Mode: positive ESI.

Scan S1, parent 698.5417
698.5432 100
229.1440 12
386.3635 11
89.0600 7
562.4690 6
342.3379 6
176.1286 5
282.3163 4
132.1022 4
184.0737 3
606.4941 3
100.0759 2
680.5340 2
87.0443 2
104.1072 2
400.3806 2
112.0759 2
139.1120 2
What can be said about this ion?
By mass alone: 139.1120 C9H15O+, 132.1022 C6H14NO2+, 112.0759 C6H10NO+, 104.1072 C5H14NO+, 100.0759 C5H10NO+, 89.0600 C4H9O2+, 87.0443 C4H7O2+. Candidate ion formulas, none certain: C36H76NO11+ (score 0.47, explains 100%). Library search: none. Retention 10.4 min.

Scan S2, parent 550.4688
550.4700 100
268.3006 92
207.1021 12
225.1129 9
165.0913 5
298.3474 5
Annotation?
Candidate ion formulas, none certain: C30H64NO7+ (score 0.82, explains 89%). Assuming C30H64NO7+: fragments: 298.3474 C20H44N+, 268.3006 C18H38N+, 225.1129 C12H17O4+, 207.1021 C12H15O3+, 165.0913 C10H13O2+. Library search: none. Retention 10.8 min.

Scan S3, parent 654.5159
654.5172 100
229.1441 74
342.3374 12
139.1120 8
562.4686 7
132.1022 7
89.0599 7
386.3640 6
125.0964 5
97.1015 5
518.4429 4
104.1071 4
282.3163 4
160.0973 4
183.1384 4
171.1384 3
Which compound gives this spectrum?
Candidate ion formulas, none certain: C34H72NO10+ (score 0.67, explains 100%). Assuming C34H72NO10+: fragments: 562.4686 C31H64NO7+, 518.4429 C29H60NO6+, 386.3640 C23H48NO3+, 342.3374 C21H44NO2+, 282.3163 C19H40N+, 229.1441 C12H21O4+, 183.1384 C11H19O2+, 171.1384 C10H19O2+, 160.0973 C7H14NO3+, 139.1120 C9H15O+, 132.1022 C6H14NO2+, 125.0964 C8H13O+, 104.1071 C5H14NO+, 97.1015 C7H13+. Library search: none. Retention 10.5 min.

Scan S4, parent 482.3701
89.0600 100 C4H9O2+
103.0392 71 C4H7O3+
133.0862 54 C6H13O3+
85.1015 37 C6H13+
283.1758 21 C12H27O7+
177.1125 20 C8H17O4+
103.0756 18 C5H11O2+
147.1019 16 C7H15O3+
104.1072 15
465.3864 15
87.0443 15 C4H7O2+
227.2011 10 C14H27O2+
131.0705 7 C6H11O3+
147.0657 7 C6H11O4+
257.2482 7 C16H33O2+
297.1549 6 C12H25O8+
97.1013 5 C7H13+
111.1172 5 C8H15+
Identity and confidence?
Likely formula C24H48O8 ([M+NH4]+, ion C24H52NO8+). Confidence 0.81. Retention 10.8 min.
Possible structures for C24H48O8 [M+NH4]+ (probability): 3,6,9,12,15,18-Hexaoxatriacontanoic acid, CCCCCCCCCCCCOCCOCCOCCOCCOCCOCC(=O)O 0.24 | other 0.76

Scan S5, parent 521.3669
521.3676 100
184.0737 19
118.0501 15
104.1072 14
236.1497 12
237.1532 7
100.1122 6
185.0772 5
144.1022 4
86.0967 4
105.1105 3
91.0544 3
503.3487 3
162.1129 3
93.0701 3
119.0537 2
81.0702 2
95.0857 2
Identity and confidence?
By mass alone: 162.1129 C7H16NO3+, 144.1022 C7H14NO2+, 118.0501 C4H8NO3+, 104.1072 C5H14NO+, 100.1122 C6H14N+, 95.0857 C7H11+, 93.0701 C7H9+, 91.0544 C7H7+, 86.0967 C5H12N+, 81.0702 C6H9+. No formula scored well. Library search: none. Retention 10.0 min.

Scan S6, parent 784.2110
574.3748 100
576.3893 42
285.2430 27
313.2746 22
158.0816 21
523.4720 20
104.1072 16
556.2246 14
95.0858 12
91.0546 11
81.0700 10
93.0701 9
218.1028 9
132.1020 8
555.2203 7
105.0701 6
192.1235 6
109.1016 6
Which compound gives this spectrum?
By mass alone: 158.0816 C7H12NO3+, 132.1020 C6H14NO2+, 109.1016 C8H13+, 105.0701 C8H9+, 104.1072 C5H14NO+, 95.0858 C7H11+, 93.0701 C7H9+, 91.0546 C7H7+, 81.0700 C6H9+. No formula scored well. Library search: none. Retention 13.1 min.

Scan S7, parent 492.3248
405.2201 100 C23H34O4P+ (C5H13N lost)
335.1417 58 C18H24O4P+
265.0630 47 C13H14O4P+
475.2986 30 C28H44O4P+ (NH3 lost)
104.1073 9
95.0856 4 C7H11+
What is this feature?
Best ion formula, uncertain: C28H47NO4P+. Another ion of the same compound would help confirm this. Confidence 0.79. Retention 11.9 min.

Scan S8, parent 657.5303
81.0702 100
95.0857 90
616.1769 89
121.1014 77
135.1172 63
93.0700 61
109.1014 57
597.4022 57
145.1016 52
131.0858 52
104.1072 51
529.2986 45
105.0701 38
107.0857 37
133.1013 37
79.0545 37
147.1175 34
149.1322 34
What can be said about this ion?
By mass alone: 149.1322 C11H17+, 147.1175 C11H15+, 145.1016 C11H13+, 135.1172 C10H15+, 133.1013 C10H13+, 131.0858 C10H11+, 121.1014 C9H13+, 109.1014 C8H13+, 107.0857 C8H11+, 105.0701 C8H9+, 104.1072 C5H14NO+, 95.0857 C7H11+, 93.0700 C7H9+, 81.0702 C6H9+, 79.0545 C6H7+. No formula scored well. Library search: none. Retention 9.5 min.

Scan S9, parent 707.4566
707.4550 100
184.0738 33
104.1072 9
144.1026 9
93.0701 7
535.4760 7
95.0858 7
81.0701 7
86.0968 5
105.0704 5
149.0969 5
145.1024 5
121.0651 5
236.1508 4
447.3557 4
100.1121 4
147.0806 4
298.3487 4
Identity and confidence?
By mass alone: 149.0969 C10H13O+, 144.1026 C7H14NO2+, 121.0651 C8H9O+, 105.0704 C8H9+, 104.1072 C5H14NO+, 100.1121 C6H14N+, 95.0858 C7H11+, 93.0701 C7H9+, 86.0968 C5H12N+, 81.0701 C6H9+. No formula scored well. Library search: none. Retention 10.6 min.

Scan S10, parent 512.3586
104.1072 100 C5H14NO+
512.3591 80 C28H50NO7+ (precursor)
132.1022 21 C6H14NO2+
178.1077 6 C7H16NO4+
171.1383 5 C10H19O2+
86.0967 5 C5H12N+
What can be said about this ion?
Tentatively LDGCC 18:3, CCC=CCC=CCC=CCCCCCCCC(=O)OCC(O)COC(OCC[N+](C)(C)C)C(=O)[O-] or a related isomer (C28H49NO7, [M+H]+). This scan alone may not settle the call. Confidence 0.68. Retention 9.9 min.
Possible structures for C28H49NO7 [M+H]+ (probability): LDGCC 18:3, CCC=CCC=CCC=CCCCCCCCC(=O)OCC(O)COC(OCC[N+](C)(C)C)C(=O)[O-] 0.68 | other 0.32

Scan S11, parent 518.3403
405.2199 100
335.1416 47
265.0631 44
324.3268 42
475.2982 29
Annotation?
Candidate ion formulas, none certain: C30H49NO4P+ (score 0.44, explains 97%). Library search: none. Retention 11.9 min.

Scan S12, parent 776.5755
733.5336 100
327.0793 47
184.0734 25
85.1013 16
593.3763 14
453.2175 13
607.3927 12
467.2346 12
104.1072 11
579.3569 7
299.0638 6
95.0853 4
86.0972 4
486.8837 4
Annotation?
Reads as siloxane background ion. This scan alone may not settle the call. Confidence 0.93. Retention 12.8 min.

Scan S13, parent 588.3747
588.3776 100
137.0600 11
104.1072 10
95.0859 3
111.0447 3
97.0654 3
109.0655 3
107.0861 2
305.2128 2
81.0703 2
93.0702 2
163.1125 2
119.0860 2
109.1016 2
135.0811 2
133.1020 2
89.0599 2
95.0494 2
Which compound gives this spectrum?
Candidate ion formulas, none certain: C30H54NO10+ (score 0.79, explains 96%). Assuming C30H54NO10+: fragments: 305.2128 C19H29O3+, 163.1125 C11H15O+, 137.0600 C8H9O2+, 135.0811 C9H11O+, 133.1020 C10H13+, 119.0860 C9H11+, 111.0447 C6H7O2+, 109.1016 C8H13+, 109.0655 C7H9O+, 107.0861 C8H11+, 104.1072 C5H14NO+, 97.0654 C6H9O+, 95.0859 C7H11+, 95.0494 C6H7O+, 93.0702 C7H9+, 89.0599 C4H9O2+, 81.0703 C6H9+. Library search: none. Retention 8.9 min.

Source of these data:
Source given for the study: environmental samples
Mass spectrometer: Q Exactive
Run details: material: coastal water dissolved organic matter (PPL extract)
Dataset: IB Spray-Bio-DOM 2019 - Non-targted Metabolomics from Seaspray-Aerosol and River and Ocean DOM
